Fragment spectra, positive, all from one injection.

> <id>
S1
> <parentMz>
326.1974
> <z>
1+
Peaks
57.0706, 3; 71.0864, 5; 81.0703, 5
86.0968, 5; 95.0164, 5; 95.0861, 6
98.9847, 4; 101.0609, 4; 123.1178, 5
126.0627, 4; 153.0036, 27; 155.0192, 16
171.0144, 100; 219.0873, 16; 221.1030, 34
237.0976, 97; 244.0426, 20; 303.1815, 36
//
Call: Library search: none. No confident formula. Fragments with one fitting formula: 95.0861 C7H11+, 86.0968 C5H12N+, 81.0703 C6H9+. Retention time: 1089 s.

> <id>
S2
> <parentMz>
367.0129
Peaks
52.9310, 5; 70.0259, 6; 71.0865, 8
81.0710, 9; 165.0196, 8 "C8H5O4+"; 236.2552, 8
244.0430, 9; 257.0465, 36 "C14H9O5+"; 285.0405, 29 "C15H9O6+ loss of H2O3S"
285.0731, 9; 330.9912, 80; 367.0134, 100 "C15H11O9S+ (precursor)"
//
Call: Best ion formula, uncertain: C15H11O9S+. (p = 0.74). Retention time: 1089 s.
Possible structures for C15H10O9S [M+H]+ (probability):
  Kaempferol 8-C-sulfate, O=c1c(O)c(-c2ccc(O)cc2)oc2c(S(=O)(=O)O)c(O)cc(O)c12 (0.27)
  O=c1c(O)c(-c2cc(O)cc(S(=O)(=O)O)c2)oc2cc(O)cc(O)c12 (0.06)
  O=c1cc(-c2ccc(O)c(O)c2)oc2c(S(=O)(=O)O)c(O)cc(O)c12 (0.04)
  none of these (0.63)

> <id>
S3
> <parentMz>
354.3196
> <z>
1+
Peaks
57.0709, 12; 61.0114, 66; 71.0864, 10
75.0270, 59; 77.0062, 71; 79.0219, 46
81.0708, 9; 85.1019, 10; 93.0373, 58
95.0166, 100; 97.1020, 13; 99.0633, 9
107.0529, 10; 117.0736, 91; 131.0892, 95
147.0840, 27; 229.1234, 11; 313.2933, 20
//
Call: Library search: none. No confident formula. Fragments with one fitting formula: 97.1020 C7H13+, 85.1019 C6H13+, 81.0708 C6H9+, 71.0864 C5H11+, 57.0709 C4H9+. Retention time: 1090 s.

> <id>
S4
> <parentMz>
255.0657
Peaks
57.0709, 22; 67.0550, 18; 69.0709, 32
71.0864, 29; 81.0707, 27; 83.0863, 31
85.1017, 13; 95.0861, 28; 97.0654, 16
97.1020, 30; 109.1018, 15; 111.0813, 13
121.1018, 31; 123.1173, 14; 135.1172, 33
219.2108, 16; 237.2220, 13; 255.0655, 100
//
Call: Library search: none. No confident formula. Fragments with one fitting formula: 111.0813 C7H11O+, 97.0654 C6H9O+, 83.0863 C6H11+, 81.0707 C6H9+, 71.0864 C5H11+, 69.0709 C5H9+, 67.0550 C5H7+, 57.0709 C4H9+. Retention time: 1091 s.

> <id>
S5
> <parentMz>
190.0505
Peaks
97.1021, 5; 108.9048, 17; 114.8795, 4
121.9668, 5; 149.0237, 100 "C8H5O3+ loss of C2H3N"; 149.0450, 4
149.9305, 7; 167.0558, 14; 190.0507, 8 "C10H8NO3+ (precursor)"
//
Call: Best ion formula, uncertain: C10H8NO3+. Another ion of the same compound would help confirm this. (p = 0.52). Retention time: 1091 s.

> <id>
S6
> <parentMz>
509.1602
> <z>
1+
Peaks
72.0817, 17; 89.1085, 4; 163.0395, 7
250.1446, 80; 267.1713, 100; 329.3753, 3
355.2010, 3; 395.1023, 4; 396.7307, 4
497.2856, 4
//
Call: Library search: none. Formula candidates: C23H29N2O9S+ (score 0.11, explains 81%). Fragments with one fitting formula: 72.0817 C4H10N+. Retention time: 1091 s.

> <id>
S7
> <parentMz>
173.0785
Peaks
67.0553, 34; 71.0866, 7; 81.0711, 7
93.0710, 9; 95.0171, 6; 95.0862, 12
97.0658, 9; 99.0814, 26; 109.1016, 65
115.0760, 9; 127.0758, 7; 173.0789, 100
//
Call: Best ion formula, uncertain: C6H14NaO4+. The call may need more than this one scan. Retention time: 1094 s.

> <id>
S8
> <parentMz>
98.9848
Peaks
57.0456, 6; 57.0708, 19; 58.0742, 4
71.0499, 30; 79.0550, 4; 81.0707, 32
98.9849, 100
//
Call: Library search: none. No confident formula. Retention time: 1094 s.

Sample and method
Organism or sample type: Mus musculus
Acquired on: Q-Exactive
Study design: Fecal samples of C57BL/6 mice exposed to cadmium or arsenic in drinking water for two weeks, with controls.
Sample metadata: time: 2 weeks exposure; method: nanoLC Q-Exactive positive DDA; strain: C57BL/6; medium: drinking water; material: feces
Dataset: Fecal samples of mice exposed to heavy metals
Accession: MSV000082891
